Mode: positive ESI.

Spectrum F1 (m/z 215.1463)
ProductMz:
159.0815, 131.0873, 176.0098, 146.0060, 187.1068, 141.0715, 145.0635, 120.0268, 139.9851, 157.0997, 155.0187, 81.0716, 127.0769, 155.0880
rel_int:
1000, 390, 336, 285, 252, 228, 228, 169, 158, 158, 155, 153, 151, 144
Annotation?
Fragments with one fitting formula: 141.0715 C11H9+. Retention time: 472 s.

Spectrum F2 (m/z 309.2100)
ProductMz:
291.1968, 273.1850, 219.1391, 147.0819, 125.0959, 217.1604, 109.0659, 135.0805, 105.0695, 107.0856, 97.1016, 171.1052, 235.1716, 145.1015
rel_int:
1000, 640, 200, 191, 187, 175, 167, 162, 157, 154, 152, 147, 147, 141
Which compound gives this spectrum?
Ranked ion formulas (unconfirmed): C18H29O4+ 0.78. Assuming C18H29O4+: main product ions: 291.1968 C18H27O3+, 273.1850 C18H25O2+, 235.1716 C15H23O2+, 219.1391 C14H19O2+, 217.1604 C15H21O+, 147.0819 C10H11O+, 145.1015 C11H13+, 135.0805 C9H11O+, 125.0959 C8H13O+, 109.0659 C7H9O+, 107.0856 C8H11+, 105.0695 C8H9+, 97.1016 C7H13+. Losses from the precursor: H2O to 291.1968. Retention time: 484 s.

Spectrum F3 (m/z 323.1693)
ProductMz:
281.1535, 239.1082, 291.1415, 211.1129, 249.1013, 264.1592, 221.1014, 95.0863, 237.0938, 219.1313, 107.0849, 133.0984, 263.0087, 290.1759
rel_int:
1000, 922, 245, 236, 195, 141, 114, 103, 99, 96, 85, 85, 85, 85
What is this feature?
Losses from the precursor: CH4O to 291.1415. Fragments with one fitting formula: 95.0863 C7H11+. Retention time: 480 s.

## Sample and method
MS platform: Maxis II HD Bruker q-TOF
Preparation in this study: Natural product library plate 15 injected at 5 or 10 uL; Bruker Maxis II HD q-TOF, data-dependent MS/MS with varied filtering windows.
Study design: A spectral library dataset of NIH natural products plate 15 acquired with different MS/MS precursor filtering (isolation) windows from 0.5 to 10 Da. The design tests how window width affects acquisition; blanks are included.
Method: filtering window 1 Da
Material: NIH natural products library plate 15
Project: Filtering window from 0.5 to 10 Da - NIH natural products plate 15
Keywords: Spectral libraries, Filtering windows, NIH
MassIVE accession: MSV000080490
